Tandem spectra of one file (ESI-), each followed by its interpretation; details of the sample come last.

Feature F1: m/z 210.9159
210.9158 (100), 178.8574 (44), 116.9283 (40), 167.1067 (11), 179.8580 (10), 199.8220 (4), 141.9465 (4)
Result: Reads as inorganic or metal-containing ion. Retention time: 22.3 min. Collision energy 21.5.

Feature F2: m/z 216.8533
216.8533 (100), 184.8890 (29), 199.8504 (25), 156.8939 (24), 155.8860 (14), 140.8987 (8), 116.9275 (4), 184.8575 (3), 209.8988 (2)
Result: Reads as inorganic or metal-containing ion. Retention time: 22.3 min. Collision energy 21.5.

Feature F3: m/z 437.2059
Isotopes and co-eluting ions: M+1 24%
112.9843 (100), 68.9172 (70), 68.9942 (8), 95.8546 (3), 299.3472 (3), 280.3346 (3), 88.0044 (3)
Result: Tentative composition C23H30N2NaO5-. This ion alone may not settle the call. Retention time: 22.3 min. Collision energy 21.5.

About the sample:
Species: Solanum lycopersicum
Instrument: Thermo Q Exactive Plus Orbitrap
Extract: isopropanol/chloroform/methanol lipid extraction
Treatment: control (no waterlogging)
Material: roots
Strain: Moneymaker
Method: C30 reversed phase, negative mode
Sample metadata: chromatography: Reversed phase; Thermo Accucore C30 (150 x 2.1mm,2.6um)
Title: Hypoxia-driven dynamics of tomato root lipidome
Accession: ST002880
